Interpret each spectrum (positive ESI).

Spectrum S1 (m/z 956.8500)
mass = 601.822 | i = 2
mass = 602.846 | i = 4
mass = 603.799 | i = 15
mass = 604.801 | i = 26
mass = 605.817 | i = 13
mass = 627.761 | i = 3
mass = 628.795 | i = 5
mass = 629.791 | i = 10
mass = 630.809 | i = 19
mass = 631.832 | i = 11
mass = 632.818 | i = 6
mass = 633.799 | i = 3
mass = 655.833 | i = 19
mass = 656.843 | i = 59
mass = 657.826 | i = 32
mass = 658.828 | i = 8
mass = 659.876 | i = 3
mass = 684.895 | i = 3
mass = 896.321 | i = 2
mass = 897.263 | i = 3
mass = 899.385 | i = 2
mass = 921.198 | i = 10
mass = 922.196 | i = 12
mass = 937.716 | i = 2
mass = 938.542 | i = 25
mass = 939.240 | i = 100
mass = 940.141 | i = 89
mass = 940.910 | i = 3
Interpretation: Best ion formula, uncertain: C61H112NO6+. What was isolated is the M+2 isotope of that ion. Eluted at 71.8 min.

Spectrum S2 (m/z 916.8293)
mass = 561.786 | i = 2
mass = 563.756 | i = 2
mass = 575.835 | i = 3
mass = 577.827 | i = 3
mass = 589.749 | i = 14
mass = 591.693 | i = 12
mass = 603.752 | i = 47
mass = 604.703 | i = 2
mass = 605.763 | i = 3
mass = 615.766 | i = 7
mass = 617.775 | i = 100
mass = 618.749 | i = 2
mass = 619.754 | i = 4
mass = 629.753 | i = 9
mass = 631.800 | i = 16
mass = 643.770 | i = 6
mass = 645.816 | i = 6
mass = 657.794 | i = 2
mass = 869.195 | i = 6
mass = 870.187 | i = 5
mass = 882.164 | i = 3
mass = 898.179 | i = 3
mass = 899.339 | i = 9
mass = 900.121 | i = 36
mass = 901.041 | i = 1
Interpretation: Best ion formula, uncertain: C58H110NO6+. Eluted at 71.9 min.

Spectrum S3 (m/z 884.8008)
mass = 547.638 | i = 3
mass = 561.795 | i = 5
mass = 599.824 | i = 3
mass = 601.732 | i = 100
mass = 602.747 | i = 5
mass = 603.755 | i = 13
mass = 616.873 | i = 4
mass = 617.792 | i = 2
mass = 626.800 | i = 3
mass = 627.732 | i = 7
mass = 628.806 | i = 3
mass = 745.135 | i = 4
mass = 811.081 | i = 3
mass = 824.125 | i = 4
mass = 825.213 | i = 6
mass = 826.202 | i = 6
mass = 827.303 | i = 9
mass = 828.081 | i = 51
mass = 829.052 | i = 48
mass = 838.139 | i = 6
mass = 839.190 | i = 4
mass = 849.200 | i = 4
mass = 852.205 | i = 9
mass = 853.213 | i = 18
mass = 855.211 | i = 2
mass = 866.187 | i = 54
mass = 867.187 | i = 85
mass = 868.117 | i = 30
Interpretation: Best ion formula, uncertain: C57H106NO5+. This scan alone may not settle the call. Eluted at 71.9 min.

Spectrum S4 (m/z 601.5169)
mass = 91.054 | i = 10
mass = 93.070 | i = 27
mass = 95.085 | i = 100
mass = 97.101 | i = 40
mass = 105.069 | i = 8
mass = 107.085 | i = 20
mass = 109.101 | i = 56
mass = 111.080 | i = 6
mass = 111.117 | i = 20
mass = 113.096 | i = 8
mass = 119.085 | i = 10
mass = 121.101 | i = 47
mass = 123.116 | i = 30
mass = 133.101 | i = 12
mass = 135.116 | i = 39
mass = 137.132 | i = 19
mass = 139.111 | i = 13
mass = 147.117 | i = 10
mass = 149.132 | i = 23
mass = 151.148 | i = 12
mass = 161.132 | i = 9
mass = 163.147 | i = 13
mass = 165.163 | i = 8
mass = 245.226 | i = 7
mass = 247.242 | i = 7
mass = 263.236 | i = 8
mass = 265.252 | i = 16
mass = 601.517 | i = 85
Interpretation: C39H69O4+; most likely C39H70O5 as [M+H-H2O]+. No structure assigned. Eluted at 71.9 min.
Peak assignments: 91.054: C7H7+; 93.070: C7H9+; 95.085: C7H11+; 97.101: C7H13+; 105.069: C8H9+; 107.085: C8H11+; 109.101: C8H13+; 111.080: C7H11O+; 111.117: C8H15+; 113.096: C7H13O+; 119.085: C9H11+; 121.101: C9H13+; 123.116: C9H15+; 133.101: C10H13+; 135.116: C10H15+; 137.132: C10H17+; 139.111: C9H15O+; 147.117: C11H15+; 149.132: C11H17+; 151.148: C11H19+; 161.132: C12H17+; 163.147: C12H19+; 165.163: C12H21+; 245.226: C18H29+; 247.242: C18H31+; 263.236: C18H31O+; 265.252: C18H33O+; 601.517: precursor

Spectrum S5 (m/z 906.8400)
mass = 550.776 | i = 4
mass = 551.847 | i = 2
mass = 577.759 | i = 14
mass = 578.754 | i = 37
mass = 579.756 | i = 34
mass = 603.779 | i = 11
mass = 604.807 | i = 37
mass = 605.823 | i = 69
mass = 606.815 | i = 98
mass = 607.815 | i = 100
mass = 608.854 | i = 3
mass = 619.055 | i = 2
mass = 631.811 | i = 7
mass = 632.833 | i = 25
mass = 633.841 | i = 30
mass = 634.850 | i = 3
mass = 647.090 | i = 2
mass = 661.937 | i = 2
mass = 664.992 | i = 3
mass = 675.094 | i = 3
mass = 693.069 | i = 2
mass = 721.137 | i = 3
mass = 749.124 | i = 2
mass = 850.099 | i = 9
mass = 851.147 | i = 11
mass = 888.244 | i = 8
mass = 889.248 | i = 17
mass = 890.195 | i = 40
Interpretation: Best ion formula, uncertain: C57H112NO6+. This scan alone may not settle the call. Eluted at 72.1 min.

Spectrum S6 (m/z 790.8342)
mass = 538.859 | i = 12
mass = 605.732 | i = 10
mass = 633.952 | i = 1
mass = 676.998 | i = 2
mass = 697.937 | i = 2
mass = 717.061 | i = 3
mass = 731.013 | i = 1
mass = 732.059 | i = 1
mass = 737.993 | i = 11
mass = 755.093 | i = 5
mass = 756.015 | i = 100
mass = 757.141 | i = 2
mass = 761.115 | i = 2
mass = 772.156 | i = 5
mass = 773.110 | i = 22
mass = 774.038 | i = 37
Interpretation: Best ion formula, uncertain: C53H108NO2+. This scan alone may not settle the call. Some main peaks are unassigned, so the spectrum may be mixed. Eluted at 72.1 min.

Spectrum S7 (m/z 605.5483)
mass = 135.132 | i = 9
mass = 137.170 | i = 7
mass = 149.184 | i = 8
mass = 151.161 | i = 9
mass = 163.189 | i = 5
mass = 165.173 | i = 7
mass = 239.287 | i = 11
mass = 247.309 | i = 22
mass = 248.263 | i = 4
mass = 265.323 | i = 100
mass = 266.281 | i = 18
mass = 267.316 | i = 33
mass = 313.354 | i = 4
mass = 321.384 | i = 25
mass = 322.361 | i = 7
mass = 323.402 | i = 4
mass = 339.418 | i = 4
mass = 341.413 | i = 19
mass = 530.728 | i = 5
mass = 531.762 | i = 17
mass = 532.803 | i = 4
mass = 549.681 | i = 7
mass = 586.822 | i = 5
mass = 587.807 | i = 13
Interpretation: The ion is C39H73O4+. This scan alone may not settle the call. Eluted at 72.1 min.

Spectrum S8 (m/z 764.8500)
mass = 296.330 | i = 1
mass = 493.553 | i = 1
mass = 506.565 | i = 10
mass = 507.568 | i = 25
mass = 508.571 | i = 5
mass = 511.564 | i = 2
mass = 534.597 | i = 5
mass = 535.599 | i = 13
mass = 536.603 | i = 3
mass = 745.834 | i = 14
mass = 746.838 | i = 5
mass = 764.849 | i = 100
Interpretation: Best ion formula, uncertain: C52H108NO+. What was isolated is the M+2 isotope of that ion. Eluted at 72.2 min.

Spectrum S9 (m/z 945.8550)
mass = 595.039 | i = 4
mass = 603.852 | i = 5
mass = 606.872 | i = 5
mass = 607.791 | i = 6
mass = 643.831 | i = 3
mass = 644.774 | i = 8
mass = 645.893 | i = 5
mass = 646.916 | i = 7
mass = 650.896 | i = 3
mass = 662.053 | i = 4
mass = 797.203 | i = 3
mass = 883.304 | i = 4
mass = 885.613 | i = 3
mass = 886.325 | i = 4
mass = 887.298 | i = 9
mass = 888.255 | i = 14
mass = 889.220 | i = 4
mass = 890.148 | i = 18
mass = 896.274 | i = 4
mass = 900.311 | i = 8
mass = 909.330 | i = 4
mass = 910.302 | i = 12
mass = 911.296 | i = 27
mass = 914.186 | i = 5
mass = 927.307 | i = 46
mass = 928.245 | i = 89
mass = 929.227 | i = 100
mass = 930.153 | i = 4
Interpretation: Best ion formula, uncertain: C59H113N2O6+. Another ion of the same compound would help confirm this. Some main peaks are unassigned, so the spectrum may be mixed. Eluted at 72.2 min.

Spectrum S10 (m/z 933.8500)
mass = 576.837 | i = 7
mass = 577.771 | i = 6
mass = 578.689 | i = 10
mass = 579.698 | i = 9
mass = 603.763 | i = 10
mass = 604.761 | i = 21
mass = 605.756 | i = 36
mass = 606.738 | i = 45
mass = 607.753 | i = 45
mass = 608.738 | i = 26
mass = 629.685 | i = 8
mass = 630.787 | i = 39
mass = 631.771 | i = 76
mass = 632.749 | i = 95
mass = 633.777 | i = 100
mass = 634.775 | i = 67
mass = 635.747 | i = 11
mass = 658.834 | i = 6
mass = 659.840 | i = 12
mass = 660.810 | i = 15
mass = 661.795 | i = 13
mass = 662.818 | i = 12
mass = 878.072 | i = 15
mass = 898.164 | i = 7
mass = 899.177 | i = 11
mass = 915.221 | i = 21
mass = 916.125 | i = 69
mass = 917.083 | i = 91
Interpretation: Best ion formula, uncertain: C58H113N2O6+. This scan alone may not settle the call. Eluted at 72.3 min.

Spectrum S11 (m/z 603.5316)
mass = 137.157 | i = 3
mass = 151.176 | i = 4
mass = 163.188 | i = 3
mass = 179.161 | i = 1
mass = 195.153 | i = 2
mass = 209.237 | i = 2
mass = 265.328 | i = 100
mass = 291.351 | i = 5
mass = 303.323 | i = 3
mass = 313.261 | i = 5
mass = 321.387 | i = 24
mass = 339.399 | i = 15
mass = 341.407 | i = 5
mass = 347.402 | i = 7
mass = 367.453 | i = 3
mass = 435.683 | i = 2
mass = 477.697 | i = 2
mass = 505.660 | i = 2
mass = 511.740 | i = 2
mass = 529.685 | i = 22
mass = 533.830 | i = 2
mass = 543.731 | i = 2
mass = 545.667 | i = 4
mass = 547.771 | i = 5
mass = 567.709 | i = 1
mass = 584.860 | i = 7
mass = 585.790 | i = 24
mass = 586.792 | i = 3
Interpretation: The ion is C39H71O4+. This scan alone may not settle the call. Eluted at 72.3 min.

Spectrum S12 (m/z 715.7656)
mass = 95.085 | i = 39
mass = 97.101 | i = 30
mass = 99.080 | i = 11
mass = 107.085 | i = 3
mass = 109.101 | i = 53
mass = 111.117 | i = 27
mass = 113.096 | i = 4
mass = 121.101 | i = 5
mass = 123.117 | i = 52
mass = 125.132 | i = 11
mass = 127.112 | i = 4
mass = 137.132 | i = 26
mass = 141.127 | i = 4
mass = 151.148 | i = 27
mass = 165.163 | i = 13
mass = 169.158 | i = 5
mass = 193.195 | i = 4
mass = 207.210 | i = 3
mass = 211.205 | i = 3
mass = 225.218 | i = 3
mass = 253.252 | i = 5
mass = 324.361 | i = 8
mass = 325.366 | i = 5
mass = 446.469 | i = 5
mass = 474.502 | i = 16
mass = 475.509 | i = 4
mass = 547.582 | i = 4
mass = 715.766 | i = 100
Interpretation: Fragments with one fitting formula: 165.163 C12H21+, 151.148 C11H19+, 137.132 C10H17+, 125.132 C9H17+, 123.117 C9H15+, 121.101 C9H13+, 111.117 C8H15+, 109.101 C8H13+, 107.085 C8H11+, 97.101 C7H13+, 95.085 C7H11+. Ranked ion formulas (unconfirmed): C50H99O+ (score 0.43, explains 85%). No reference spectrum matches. Eluted at 72.3 min.

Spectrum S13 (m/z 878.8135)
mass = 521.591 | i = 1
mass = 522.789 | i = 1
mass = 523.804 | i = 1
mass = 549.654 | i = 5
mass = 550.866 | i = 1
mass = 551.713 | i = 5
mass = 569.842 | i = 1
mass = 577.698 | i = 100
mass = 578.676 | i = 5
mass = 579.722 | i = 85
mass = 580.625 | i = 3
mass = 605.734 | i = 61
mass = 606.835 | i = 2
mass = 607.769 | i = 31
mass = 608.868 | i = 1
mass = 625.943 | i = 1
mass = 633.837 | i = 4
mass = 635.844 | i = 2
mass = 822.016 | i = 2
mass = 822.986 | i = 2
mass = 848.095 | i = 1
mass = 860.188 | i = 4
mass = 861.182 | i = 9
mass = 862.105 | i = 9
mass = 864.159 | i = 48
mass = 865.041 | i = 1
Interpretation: The ion is C55H108NO6+. This scan alone may not settle the call. Eluted at 72.4 min.

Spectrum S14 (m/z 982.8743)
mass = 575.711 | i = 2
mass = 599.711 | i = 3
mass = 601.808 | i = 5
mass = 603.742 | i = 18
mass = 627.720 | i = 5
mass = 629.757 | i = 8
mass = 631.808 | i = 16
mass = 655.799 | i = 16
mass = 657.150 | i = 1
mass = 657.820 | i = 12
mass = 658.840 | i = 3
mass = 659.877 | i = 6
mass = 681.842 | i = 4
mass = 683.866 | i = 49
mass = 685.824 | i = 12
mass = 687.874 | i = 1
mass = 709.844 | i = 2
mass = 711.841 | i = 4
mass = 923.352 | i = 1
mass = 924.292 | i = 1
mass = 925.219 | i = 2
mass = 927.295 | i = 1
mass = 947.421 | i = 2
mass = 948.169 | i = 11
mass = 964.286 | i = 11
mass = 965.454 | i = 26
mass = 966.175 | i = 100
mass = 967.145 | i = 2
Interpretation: Best ion formula, uncertain: C63H116NO6+. Some main peaks are unassigned, so the spectrum may be mixed. Eluted at 72.4 min.

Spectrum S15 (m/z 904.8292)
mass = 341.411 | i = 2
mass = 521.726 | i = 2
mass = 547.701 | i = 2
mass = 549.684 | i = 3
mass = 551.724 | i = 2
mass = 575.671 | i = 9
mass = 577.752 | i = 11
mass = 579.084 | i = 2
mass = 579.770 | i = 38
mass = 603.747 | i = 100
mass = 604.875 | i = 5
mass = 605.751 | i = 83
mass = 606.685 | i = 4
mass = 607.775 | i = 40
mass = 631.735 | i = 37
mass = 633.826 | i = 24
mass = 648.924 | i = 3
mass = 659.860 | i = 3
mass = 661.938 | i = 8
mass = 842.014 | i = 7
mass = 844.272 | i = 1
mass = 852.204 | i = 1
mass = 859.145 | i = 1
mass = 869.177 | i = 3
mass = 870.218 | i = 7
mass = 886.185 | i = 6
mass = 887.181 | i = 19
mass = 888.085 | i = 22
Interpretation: Best ion formula, uncertain: C57H110NO6+. Eluted at 72.5 min.

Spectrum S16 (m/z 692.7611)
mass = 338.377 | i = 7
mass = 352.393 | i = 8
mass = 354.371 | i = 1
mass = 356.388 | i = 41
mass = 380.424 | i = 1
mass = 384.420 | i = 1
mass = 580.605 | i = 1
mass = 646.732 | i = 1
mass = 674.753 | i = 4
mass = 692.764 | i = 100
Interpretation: Ranked ion formulas (unconfirmed): C47H98NO+ (score 0.90, explains 96%). The first would be C47H97NO as [M+H]+. Assuming C47H98NO+: main product ions: 674.753 C47H96N+, 356.388 C23H50NO+, 352.393 C24H50N+, 338.377 C23H48N+. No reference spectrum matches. Eluted at 72.5 min.

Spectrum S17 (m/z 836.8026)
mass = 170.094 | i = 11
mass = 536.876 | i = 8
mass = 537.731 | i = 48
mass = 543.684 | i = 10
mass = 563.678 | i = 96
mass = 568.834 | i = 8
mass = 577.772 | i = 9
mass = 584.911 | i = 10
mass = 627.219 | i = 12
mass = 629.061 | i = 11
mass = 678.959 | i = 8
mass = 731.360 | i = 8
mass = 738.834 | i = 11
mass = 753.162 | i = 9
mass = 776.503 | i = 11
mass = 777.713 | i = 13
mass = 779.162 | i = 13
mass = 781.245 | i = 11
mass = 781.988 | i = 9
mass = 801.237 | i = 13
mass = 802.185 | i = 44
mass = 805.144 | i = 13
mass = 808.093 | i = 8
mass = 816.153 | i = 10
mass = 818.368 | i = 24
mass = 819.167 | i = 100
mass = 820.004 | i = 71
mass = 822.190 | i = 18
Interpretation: Best ion formula, uncertain: C53H106NO5+. This scan alone may not settle the call. Eluted at 72.6 min.

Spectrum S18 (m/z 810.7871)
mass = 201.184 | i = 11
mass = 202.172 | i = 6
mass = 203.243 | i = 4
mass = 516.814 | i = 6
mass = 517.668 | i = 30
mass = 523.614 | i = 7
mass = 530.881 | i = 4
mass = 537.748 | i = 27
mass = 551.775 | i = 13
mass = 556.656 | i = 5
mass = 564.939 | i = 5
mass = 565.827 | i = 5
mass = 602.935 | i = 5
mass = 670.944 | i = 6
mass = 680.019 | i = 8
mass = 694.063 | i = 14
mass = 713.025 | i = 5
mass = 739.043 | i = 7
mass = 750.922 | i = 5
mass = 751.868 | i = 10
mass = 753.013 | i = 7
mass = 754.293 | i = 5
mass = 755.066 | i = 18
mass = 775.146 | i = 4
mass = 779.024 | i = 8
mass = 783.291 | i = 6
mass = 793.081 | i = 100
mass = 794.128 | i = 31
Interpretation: Best ion formula, uncertain: C51H104NO5+. Eluted at 72.7 min.

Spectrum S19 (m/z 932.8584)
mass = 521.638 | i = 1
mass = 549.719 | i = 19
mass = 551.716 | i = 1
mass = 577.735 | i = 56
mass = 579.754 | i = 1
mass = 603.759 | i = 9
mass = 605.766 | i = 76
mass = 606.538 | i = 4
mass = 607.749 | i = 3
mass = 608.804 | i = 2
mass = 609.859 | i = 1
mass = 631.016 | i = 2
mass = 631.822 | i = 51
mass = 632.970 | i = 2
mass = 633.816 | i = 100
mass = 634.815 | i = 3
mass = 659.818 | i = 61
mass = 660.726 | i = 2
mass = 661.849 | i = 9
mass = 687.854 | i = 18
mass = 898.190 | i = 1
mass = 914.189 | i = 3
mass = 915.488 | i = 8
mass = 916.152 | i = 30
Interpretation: Best ion formula, uncertain: C59H114NO6+. Eluted at 72.7 min.

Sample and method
Organism or sample type: Homo sapiens
Acquired on: LTQ Orbitrap Velos
Method: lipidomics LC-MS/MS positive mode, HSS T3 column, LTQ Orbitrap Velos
Time: 24 h
Treatment: icMERS-CoV infection
Material: primary human airway epithelial cells
Title: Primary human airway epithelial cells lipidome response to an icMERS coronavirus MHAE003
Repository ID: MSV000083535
